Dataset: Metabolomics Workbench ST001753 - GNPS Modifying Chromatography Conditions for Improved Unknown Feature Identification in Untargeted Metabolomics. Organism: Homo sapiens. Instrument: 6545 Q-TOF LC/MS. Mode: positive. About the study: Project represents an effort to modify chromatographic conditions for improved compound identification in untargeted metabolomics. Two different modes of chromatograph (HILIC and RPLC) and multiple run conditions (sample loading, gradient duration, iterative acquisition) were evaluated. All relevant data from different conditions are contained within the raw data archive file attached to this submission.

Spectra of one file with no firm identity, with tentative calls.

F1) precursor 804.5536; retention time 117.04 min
86.096:3[C5H12N+] 146.982:3[C2H5NaO4P+] 599.500:1 621.485:7 622.487:1 745.477:13[C41H71NaO8P+ (C3H9N lost)] 746.482:1 804.552:100[C44H80NNaO8P+ precursor]
Call: Ion C44H80NNaO8P+, likely [M+Na]+ of C44H80NO8P; structure open. Likely class: Glycerophospholipids.

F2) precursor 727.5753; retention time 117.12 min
86.097:3[C5H12N+] 146.981:4 522.524:1 544.505:9 545.507:1 587.499:1 668.427:1 668.497:29[C36H72NNaO6P+ (C3H9N lost)] 669.500:3 727.572:100[C39H81N2NaO6P+ precursor]
Call: Ion C39H81N2NaO6P+, likely [M+Na]+ of C39H81N2O6P; structure open.

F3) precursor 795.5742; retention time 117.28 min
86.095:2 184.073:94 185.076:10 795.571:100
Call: Best ion formula, uncertain: C45H81NO8P+.

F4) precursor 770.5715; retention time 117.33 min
86.096:2 184.073:100[C5H15NO4P+] 185.076:1 770.568:82[C43H81NO8P+ precursor]
Call: Ion C43H81NO8P+, likely [M+H]+ of C43H80NO8P; structure open. Likely class: Glycerophospholipids.

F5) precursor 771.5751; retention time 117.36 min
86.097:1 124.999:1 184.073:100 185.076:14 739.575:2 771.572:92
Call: Best ion formula, uncertain: C43H81NO8P+.

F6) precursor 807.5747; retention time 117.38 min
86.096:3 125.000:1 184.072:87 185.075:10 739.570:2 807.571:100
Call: Likely the lipid PC 38:6 (C46H80NO8P, [M+H]+). The selected precursor is its M+1 isotope peak.

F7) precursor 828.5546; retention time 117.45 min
86.097:3[C5H12N+] 146.982:2[C2H5NaO4P+] 184.072:1 623.504:1[C41H67O4+] 645.485:7 646.490:1 769.478:14[C43H71NaO8P+ (C3H9N lost)] 770.480:2 828.552:100[C46H80NNaO8P+ precursor]
Call: Ion C46H80NNaO8P+, likely [M+Na]+ of C46H80NO8P; structure open.

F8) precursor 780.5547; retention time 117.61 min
67.054:2[C5H7+] 116.141:2 118.121:4 146.981:6[C2H5NaO4P+] 184.072:2 239.240:1 422.943:1 575.496:5 575.564:1 597.483:7 598.608:1 721.484:11 722.472:1[C38H70NNaO8P+ (C4H10 lost)] 735.931:1 758.554:1 780.552:100[C42H80NNaO8P+ precursor]
Call: Ion formula C42H80NNaO8P+; adduct and structure open. A better scan would help confirm this.

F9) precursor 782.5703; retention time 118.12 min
184.072:100[C5H15NO4P+] 185.077:3 723.483:2 782.566:89[C44H81NO8P+ precursor]
Call: Ion C44H81NO8P+, likely [M+H]+ of C44H80NO8P; structure open. Likely class: Glycerophospholipids.

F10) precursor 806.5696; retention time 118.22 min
86.096:4[C5H12N+] 146.981:7[C2H5NaO4P+] 184.072:1 601.514:1[C37H70NaO4+] 623.498:6 624.505:1[C35H72NNaO4P+] 747.492:13[C41H73NaO8P+ (C3H9N lost)] 748.492:2 806.567:100[C44H82NNaO8P+ precursor]
Call: Likely the lipid PC 36:3 (C44H82NO8P, [M+Na]+).

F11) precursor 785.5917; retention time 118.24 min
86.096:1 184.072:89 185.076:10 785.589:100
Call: Likely the lipid PC 36:3 (C44H82NO8P, [M+H]+). The selected precursor is its M+1 isotope peak.

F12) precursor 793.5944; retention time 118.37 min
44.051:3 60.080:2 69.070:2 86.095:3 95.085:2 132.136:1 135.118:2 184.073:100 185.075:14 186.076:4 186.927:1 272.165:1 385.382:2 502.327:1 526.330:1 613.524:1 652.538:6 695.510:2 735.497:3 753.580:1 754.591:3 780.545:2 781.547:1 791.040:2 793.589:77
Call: Likely the lipid PC O-38:6 (C46H82NO7P, [M+H]+). The selected precursor is its M+1 isotope peak.

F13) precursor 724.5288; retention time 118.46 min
41.040:1 44.050:10[C2H6N+] 57.033:1 67.053:2 69.071:2 71.085:1 81.070:2 91.054:1 107.085:3 117.070:1 119.086:2 123.078:1 129.055:2 129.069:1 131.084:1 133.103:2 157.102:1 161.096:2 163.146:1 175.147:1 187.148:1 203.180:6[C15H23+] 266.283:2 269.227:3 279.267:5[C19H35O+] 330.278:1 361.273:100[C23H37O3+] 362.276:10 364.262:40 365.259:1 438.291:2 484.281:4[C25H43NO6P+] 583.507:18[C39H67O3+] 584.514:2 706.517:1 724.529:11[C41H75NO7P+ precursor]
Call: Tentatively the lipid PE O-36:5 (C41H74NO7P, [M+H]+).

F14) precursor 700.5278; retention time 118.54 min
43.053:2 44.050:6[C2H6N+] 55.053:1 57.069:2 79.055:1 81.070:4 91.053:1 97.101:2 123.116:2 135.114:2 137.092:1 161.128:2 165.164:2 261.254:1 263.239:3 266.277:1 279.223:1 279.263:2 291.233:2 337.236:3 337.273:100[C21H37O3+] 338.273:4 364.259:35[C18H39NO4P+] 365.260:2 460.285:5 541.486:1 559.507:18[C37H67O3+] 560.512:2 700.523:7[C39H75NO7P+ precursor]
Call: Tentatively the lipid PE O-34:3 (C39H74NO7P, [M+H]+).

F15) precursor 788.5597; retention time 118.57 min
86.096:5[C5H12N+] 97.065:1 109.102:1[C8H13+] 146.981:3[C2H5NaO4P+] 184.072:4 185.076:3 186.077:3 269.220:1 479.332:1 605.490:3 606.491:1 729.481:23[C41H71NaO7P+ (C3H9N lost)] 729.574:1 730.485:3 788.556:100[C44H80NNaO7P+ precursor]
Call: Likely the lipid PC O-36:5 (C44H80NO7P, [M+Na]+).

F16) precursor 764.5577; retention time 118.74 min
69.033:1 71.074:1 81.069:1 83.086:1 86.096:5[C5H12N+] 95.086:1 97.102:1 123.117:1 146.980:5 261.257:1 279.269:1[C19H35O+] 559.507:1 581.486:2 705.481:21[C39H71NaO7P+ (C3H9N lost)] 706.484:3 764.555:100[C42H80NNaO7P+ precursor]
Call: Best ion formula, uncertain: C42H80NNaO7P+.
